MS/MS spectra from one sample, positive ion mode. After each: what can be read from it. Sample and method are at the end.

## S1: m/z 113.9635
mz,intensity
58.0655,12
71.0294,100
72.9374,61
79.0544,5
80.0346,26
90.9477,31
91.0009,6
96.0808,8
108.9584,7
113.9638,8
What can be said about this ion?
Probably not a sample metabolite as such: iron adduct ion, FeC2H4NO+. A better scan would help confirm this. (p = 0.95). Observed at 171 s.

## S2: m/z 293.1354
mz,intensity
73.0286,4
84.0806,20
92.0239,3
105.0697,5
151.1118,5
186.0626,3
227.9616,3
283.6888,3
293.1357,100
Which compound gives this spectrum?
Fragments with one fitting formula: 151.1118 C10H15O+, 105.0697 C8H9+, 92.0239 C4H2N3+, 84.0806 C5H10N+, 73.0286 C3H5O2+. Tentative formulas, best first: C12H17N6O3+ (score 0.46, explains 81%). Observed at 171 s.

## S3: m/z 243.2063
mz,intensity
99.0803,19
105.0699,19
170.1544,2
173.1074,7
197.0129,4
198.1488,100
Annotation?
Ion formula probably C13H27N2O2+. Another ion of the same compound would help confirm this. (p = 0.81). Observed at 174 s.
Fragment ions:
198.1488 = C11H20NO2+ (C2H7N lost)
105.0699 = C8H9+
99.0803 = C6H11O+

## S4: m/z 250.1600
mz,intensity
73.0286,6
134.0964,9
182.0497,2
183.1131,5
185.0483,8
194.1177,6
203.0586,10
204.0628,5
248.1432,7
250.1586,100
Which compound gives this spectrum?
Fragments with one fitting formula: 73.0286 C3H5O2+. Observed at 176 s.

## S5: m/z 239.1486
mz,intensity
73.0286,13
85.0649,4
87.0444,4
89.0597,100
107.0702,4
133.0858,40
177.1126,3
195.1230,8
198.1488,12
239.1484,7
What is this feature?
Likely pentaethylene glycol, OCCOCCOCCOCCOCCO (C10H22O6, [M+H]+). Class: Organooxygen compounds. (p = 0.87). Observed at 177 s.
Fragment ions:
239.1484 = precursor
195.1230 = C8H19O5+ (C2H4O lost)
133.0858 = C6H13O3+ (piece *CCOCCOCCO)
107.0702 = C4H11O3+ (piece *OCCOCCO)
89.0597 = C4H9O2+ (piece *CCOCCO)
87.0444 = C4H7O2+
85.0649 = C5H9O+
73.0286 = C3H5O2+
Ranked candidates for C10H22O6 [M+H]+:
pentaethylene glycol, OCCOCCOCCOCCOCCO: 0.87
none of these: 0.13

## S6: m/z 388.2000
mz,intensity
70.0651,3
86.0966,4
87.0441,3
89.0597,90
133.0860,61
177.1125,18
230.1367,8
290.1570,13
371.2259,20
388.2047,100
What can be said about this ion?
Fragments with one fitting formula: 133.0860 C6H13O3+, 89.0597 C4H9O2+. Observed at 177 s.

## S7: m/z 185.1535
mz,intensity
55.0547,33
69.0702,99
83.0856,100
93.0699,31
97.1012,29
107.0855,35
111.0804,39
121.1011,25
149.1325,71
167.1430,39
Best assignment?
[M+H]+ of C11H20O2; probably delta-Undecalactone, CCCCCCC1CCCC(=O)O1 or a near isomer. (p = 0.80). Observed at 177 s.
Fragment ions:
167.1430 = C11H19O+ (H2O lost)
149.1325 = C11H17+ (2 H2O lost)
121.1011 = C9H13+ (C2H8O2 lost)
111.0804 = C7H11O+ (C4H10O lost)
107.0855 = C8H11+ (C3H10O2 lost)
97.1012 = C7H13+ (C4H8O2 lost)
93.0699 = C7H9+ (C4H12O2 lost)
83.0856 = C6H11+
69.0702 = C5H9+
55.0547 = C4H7+
Ranked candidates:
delta-Undecalactone, CCCCCCC1CCCC(=O)O1 as [M+H]+: 0.31
11-hydroxyundecanoic acid, O=C(O)CCCCCCCCCCO as [M+H-H2O]+: 0.06
CCCCCCC1(C)CCC(=O)O1 as [M+H]+: 0.04
none of these: 0.59

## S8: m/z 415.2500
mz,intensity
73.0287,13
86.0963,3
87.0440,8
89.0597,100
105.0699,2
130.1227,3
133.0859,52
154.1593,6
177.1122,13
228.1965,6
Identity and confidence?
Fragments with one fitting formula: 154.1593 C10H20N+, 133.0859 C6H13O3+, 89.0597 C4H9O2+, 87.0440 C4H7O2+, 73.0287 C3H5O2+. Observed at 178 s.

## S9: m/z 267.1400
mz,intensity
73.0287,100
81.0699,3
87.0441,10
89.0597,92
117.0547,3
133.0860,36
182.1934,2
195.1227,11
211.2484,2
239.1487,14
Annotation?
Fragments with one fitting formula: 89.0597 C4H9O2+, 87.0441 C4H7O2+, 73.0287 C3H5O2+. Observed at 179 s.

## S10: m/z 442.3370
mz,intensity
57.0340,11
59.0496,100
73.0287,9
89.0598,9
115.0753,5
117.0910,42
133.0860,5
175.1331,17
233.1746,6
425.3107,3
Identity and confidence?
Likely PPG (7), CC(O)COC(C)COC(C)COC(C)COC(C)COC(C)COC(C)CO (C21H44O8, [M+NH4]+). Class: Organooxygen compounds. (p = 0.85). Observed at 180 s.
Fragment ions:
233.1746 = C12H25O4+
175.1331 = C9H19O3+
133.0860 = C6H13O3+
117.0910 = C6H13O2+
115.0753 = C6H11O2+
89.0598 = C4H9O2+ (piece *COC(C)CO)
73.0287 = C3H5O2+
59.0496 = C3H7O+
57.0340 = C3H5O+
Ranked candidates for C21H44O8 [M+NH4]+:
PPG (7), CC(O)COC(C)COC(C)COC(C)COC(C)COC(C)COC(C)CO: 0.85
CC(O)COCC(C)OCC(C)OCC(C)OCC(C)OCC(C)OCC(C)O: 0.03
none of these: 0.12

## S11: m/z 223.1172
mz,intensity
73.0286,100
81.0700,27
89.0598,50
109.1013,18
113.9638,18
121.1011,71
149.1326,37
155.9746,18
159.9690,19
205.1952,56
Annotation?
Ion formula probably C9H19O6+. Observed at 181 s.

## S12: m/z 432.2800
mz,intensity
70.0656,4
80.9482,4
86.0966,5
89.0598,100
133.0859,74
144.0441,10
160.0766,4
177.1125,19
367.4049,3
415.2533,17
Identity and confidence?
Likely Nonaethylene glycol, OCCOCCOCCOCCOCCOCCOCCOCCOCCO (C18H38O10, [M+NH4]+). Class: Organooxygen compounds. (p = 0.86). Observed at 182 s.
Fragment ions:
415.2533 = C18H39O10+ (NH3 lost)
177.1125 = C8H17O4+ (piece *CCOCCOCCOCCO)
133.0859 = C6H13O3+ (piece *CCOCCOCCO)
89.0598 = C4H9O2+ (piece *CCOCCO)
Ranked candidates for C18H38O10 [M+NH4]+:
Nonaethylene glycol, OCCOCCOCCOCCOCCOCCOCCOCCOCCO: 0.86
none of these: 0.14

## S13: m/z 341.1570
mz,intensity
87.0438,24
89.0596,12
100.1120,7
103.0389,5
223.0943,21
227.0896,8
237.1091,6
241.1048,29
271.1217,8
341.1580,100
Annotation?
Ion C15H26NaO7+, likely [M+Na]+ of C15H26O7; structure open. A better scan would help confirm this. (p = 0.90). Observed at 183 s.
Fragment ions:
341.1580 = precursor
241.1048 = C10H18NaO5+
237.1091 = C11H18NaO4+
227.0896 = C9H16NaO5+
223.0943 = C10H16NaO4+
103.0389 = C4H7O3+
89.0596 = C4H9O2+
87.0438 = C4H7O2+

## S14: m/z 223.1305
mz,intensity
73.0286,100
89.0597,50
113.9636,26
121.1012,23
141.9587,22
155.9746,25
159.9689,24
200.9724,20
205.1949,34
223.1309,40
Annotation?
Fragments with one fitting formula: 89.0597 C4H9O2+, 73.0286 C3H5O2+. Observed at 183 s.

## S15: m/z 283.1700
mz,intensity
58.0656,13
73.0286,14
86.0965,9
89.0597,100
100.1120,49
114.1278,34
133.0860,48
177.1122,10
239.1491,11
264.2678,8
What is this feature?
Fragments with one fitting formula: 133.0860 C6H13O3+, 114.1278 C7H16N+, 100.1120 C6H14N+, 89.0597 C4H9O2+, 86.0965 C5H12N+, 73.0286 C3H5O2+, 58.0656 C3H8N+. Observed at 183 s.

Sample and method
Source given for the study: environmental samples
Acquired on: Q Exactive
Preparation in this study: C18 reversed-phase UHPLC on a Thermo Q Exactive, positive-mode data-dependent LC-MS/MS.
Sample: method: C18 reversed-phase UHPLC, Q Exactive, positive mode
Data set: EMP 500 Metabolomics
